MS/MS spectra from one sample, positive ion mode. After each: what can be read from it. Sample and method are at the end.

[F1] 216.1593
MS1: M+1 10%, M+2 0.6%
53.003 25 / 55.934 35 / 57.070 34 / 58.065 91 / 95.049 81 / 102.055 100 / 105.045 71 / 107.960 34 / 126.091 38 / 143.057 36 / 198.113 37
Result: Best ion formula, uncertain: C11H22NO3+. Confidence 0.79. RT 4.2 min. Energy setting: 60.
Peaks:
  53.003 = C3HO+
  57.070 = C4H9+
  58.065 = C3H8N+
  95.049 = C6H7O+
  102.055 = C4H8NO2+
  126.091 = C7H12NO+ (loss of C4H10O2)

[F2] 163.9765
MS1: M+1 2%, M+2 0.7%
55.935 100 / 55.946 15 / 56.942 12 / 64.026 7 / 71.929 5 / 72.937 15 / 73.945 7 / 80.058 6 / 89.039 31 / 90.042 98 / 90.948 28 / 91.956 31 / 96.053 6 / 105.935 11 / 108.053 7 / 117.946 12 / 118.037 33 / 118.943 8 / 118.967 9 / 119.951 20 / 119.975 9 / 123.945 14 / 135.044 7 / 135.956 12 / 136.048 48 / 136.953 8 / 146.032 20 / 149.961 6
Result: Likely inorganic or metal-containing ion. Confidence 0.80. RT 4.2 min. Energy setting: 60.

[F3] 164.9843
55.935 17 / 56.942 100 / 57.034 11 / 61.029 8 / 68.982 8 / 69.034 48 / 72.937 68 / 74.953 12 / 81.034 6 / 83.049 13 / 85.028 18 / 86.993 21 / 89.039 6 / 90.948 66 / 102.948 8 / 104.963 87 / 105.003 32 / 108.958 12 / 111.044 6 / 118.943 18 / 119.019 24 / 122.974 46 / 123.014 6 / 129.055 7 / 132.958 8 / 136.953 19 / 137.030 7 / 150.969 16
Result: Precursor loses C2H2O to 122.974, C2H4O2 to 104.963. Low-mass fragments fit 85.028 C4H5O2+, 69.034 C4H5O+, 61.029 C2H5O2+, 57.034 C3H5O+. The spectrum may be mixed. RT 4.2 min. Energy setting: 60.

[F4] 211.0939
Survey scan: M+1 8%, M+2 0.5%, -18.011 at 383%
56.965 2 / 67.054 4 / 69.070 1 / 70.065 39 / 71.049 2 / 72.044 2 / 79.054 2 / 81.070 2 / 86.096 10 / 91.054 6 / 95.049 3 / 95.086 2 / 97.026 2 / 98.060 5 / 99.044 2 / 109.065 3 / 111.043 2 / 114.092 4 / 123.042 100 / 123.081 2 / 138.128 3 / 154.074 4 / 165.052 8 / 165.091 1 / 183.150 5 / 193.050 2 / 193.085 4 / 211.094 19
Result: Low-mass fragments fit 70.065 C4H8N+. Often a marker: 70.065 (proline immonium); isomers are possible. RT 4.2 min. Energy setting: 60.

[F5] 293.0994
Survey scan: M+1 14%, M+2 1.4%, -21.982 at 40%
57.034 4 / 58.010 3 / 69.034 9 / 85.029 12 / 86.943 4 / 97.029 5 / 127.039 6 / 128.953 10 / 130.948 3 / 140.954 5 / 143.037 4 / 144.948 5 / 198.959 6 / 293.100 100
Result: Best ion formula, uncertain: C13H18NaO6+. RT 4.2 min. Energy setting: 60.

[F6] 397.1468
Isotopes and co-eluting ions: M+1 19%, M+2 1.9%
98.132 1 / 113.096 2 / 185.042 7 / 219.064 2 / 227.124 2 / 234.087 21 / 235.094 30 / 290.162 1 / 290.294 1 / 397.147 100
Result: [M+Na]+ of C17H26O9; a weak lead is Dihydrosyringin, COc1cc(CCCO)cc(OC)c1OC1OC(CO)C(O)C(O)C1O or something close to it. Confidence 0.53. RT 4.3 min. Energy setting: 60.
Peaks:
  113.096 = C7H13O+
  185.042 = C6H10NaO5+
  219.064 = C10H12NaO4+
  234.087 = C11H15NaO4+•
  235.094 = C11H16NaO4+
  397.147 = C17H26NaO9+ precursor
Ranked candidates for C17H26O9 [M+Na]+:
  Dihydrosyringin, COc1cc(CCCO)cc(OC)c1OC1OC(CO)C(O)C(O)C1O: 53%
  none of these: 47%

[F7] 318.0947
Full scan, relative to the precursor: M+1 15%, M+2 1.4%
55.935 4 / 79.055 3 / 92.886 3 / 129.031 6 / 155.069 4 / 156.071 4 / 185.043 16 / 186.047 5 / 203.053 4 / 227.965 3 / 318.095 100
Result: [M+Na]+ of C14H17NO6; a weak lead is Prulaurasin, N#CC(OC1OC(CO)C(O)C(O)C1O)c1ccccc1 or something close to it. Confidence 0.53. RT 4.3 min. Energy setting: 60.
Peaks:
  79.055 = C6H7+
  129.031 = C7H6NaO+
  155.069 = C6H12NaO3+
  185.043 = C6H10NaO5+
  203.053 = C6H12NaO6+
  318.095 = C14H17NNaO6+ precursor
Ranked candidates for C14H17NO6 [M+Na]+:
  Prulaurasin, N#CC(OC1OC(CO)C(O)C(O)C1O)c1ccccc1: 47%
  none of these: 53%

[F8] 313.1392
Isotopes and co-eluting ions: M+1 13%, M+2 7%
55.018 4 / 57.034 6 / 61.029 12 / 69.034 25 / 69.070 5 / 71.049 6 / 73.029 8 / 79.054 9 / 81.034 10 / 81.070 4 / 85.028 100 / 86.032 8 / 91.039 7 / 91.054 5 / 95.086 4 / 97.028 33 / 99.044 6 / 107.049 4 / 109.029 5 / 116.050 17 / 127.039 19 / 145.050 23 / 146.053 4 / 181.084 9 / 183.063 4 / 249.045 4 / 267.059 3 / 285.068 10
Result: [M+NH4]+ of C14H17NO6; a weak lead is Prulaurasin, N#CC(OC1OC(CO)C(O)C(O)C1O)c1ccccc1 or something close to it. Confidence 0.58. RT 4.3 min. Energy setting: 60.
Peaks:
  55.018 = C3H3O+
  57.034 = C3H5O+
  61.029 = C2H5O2+
  69.034 = C4H5O+
  69.070 = C5H9+
  71.049 = C4H7O+
  73.029 = C3H5O2+
  79.054 = C6H7+
  81.034 = C5H5O+
  81.070 = C6H9+
  85.028 = C4H5O2+
  91.039 = C3H7O3+
  91.054 = C7H7+
  95.086 = C7H11+
  97.028 = C5H5O2+
  99.044 = C5H7O2+
  107.049 = C7H7O+
  109.029 = C6H5O2+
  116.050 = C8H6N+
  127.039 = C6H7O3+
  145.050 = C6H9O4+
Ranked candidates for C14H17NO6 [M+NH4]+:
  Prulaurasin, N#CC(OC1OC(CO)C(O)C(O)C1O)c1ccccc1: 58%
  [C-]#[N+]C(OC1OC(CO)C(O)C(O)C1O)c1ccccc1: 6%
  none of these: 36%

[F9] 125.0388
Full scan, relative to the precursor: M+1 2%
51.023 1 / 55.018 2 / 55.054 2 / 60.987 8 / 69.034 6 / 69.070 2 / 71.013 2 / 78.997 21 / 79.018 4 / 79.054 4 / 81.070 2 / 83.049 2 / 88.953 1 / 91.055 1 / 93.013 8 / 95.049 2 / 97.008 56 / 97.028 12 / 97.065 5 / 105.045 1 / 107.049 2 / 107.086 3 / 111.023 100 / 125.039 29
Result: Reads as aluminium adduct ion (AlC2H10O4+). Confidence 0.86. RT 4.3 min. Energy setting: 60.

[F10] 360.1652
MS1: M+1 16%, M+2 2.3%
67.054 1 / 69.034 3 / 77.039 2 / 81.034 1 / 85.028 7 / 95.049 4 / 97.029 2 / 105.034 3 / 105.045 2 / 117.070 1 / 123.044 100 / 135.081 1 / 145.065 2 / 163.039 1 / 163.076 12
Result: [M+NH4]+ of C16H22O8; a weak lead is CC(=O)CCc1ccc(OC2OC(CO)C(O)C(O)C2O)c(O)c1 or something close to it. Confidence 0.51. RT 4.3 min. Energy setting: 60.
Peaks:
  85.028 = C4H5O2+
  123.044 = C7H7O2+
  163.076 = C10H11O2+
Ranked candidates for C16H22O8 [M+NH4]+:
  Myzodendrone, CC(=O)CCc1ccc(O)c(OC2OC(CO)C(O)C(O)C2O)c1: 16%
  CC(=O)CCc1ccc(OC2OC(CO)C(O)C(O)C2O)c(O)c1: 8%
  none of these: 76%

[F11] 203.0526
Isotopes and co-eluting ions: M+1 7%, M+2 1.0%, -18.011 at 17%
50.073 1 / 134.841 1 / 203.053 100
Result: Best ion formula, uncertain: C6H12NaO6+. This scan alone may not settle the call. RT 4.3 min. Energy setting: 60.

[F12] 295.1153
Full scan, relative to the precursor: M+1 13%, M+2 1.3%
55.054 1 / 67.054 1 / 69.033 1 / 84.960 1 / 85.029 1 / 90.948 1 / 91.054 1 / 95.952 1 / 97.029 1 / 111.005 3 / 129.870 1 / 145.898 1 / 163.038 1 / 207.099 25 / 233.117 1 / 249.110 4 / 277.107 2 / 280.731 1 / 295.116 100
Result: Likely formula C13H20O6 ([M+Na]+, ion C13H20NaO6+). Confidence 0.87. RT 4.3 min. Energy setting: 60.
Peaks:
  69.033 = C4H5O+
  111.005 = C3H4NaO3+
  207.099 = C10H16NaO3+ (loss of C3H4O3)
  249.110 = C12H18NaO4+ (loss of CH2O2)
  295.116 = C13H20NaO6+ precursor

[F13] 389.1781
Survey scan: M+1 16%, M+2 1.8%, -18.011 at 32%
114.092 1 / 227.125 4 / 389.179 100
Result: Best ion formula, uncertain: C16H30NaO9+. This scan alone may not settle the call. Confidence 0.87. RT 4.3 min. Energy setting: 60.
Peaks:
  227.125 = C10H20NaO4+
  389.179 = C16H30NaO9+ precursor

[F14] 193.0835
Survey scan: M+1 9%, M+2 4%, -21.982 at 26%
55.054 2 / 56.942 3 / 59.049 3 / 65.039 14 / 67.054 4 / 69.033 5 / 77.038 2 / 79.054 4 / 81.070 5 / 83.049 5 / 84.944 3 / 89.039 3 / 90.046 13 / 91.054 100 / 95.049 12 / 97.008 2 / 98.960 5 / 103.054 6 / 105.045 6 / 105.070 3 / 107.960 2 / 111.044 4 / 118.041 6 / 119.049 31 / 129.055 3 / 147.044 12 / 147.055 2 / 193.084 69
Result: Likely formula C9H14O3 ([M+Na]+, ion C9H14NaO3+). Another ion of the same compound would help confirm this. Confidence 0.88. RT 4.3 min. Energy setting: 60.
Peaks:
  65.039 = C5H5+
  67.054 = C5H7+
  69.033 = C4H5O+
  79.054 = C6H7+
  81.070 = C6H9+
  83.049 = C5H7O+
  90.046 = C7H6+•
  91.054 = C7H7+
  95.049 = C6H7O+ (loss of C3H7NaO2)
  103.054 = C8H7+ (loss of CH7NaO3)
  119.049 = C8H7O+ (loss of CH7NaO2)
  193.084 = C9H14NaO3+ precursor

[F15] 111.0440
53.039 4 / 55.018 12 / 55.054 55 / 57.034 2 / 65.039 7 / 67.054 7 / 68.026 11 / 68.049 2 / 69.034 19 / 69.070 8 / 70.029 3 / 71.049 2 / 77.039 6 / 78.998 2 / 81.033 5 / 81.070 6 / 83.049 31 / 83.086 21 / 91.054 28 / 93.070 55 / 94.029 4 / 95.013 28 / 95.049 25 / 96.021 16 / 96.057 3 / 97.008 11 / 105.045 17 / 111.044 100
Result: Likely formula C6H6O2 ([M+H]+, ion C6H7O2+). Confidence 0.77. The spectrum may be mixed. RT 4.3 min. Energy setting: 60.
Peaks:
  53.039 = C4H5+ (loss of C2H2O2)
  55.018 = C3H3O+ (loss of C3H4O)
  55.054 = C4H7+ (loss of C2O2)
  57.034 = C3H5O+ (loss of C3H2O)
  65.039 = C5H5+ (loss of CH2O2)
  67.054 = C5H7+ (loss of CO2)
  69.034 = C4H5O+ (loss of C2H2O)
  81.033 = C5H5O+ (loss of CH2O)
  83.049 = C5H7O+ (loss of CO)
  95.013 = C5H3O2+ (loss of CH4)
  96.021 = C5H4O2+•
  111.044 = C6H7O2+ precursor
Ranked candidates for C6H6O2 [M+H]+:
  Resorcinol, Oc1cccc(O)c1: 10%
  Hydroquinone, Oc1ccc(O)cc1: 6%
  none of these: 84%

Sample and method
Source: Cormus domestica
MS platform: Thermo Q Exactive Orbitrap
Extract: ethanol:water 4:1
Method: positive mode, data-dependent top5 MS2
Material: fruit
Time: T2 (ripening stage 2)
Sample: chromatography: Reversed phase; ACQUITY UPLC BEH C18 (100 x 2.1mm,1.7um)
Study: Metabolomics analysis of Cormus domestica (L.) fruits and the valorisation of an ethnobotanical heritage of culinary and medicinal uses in Italy
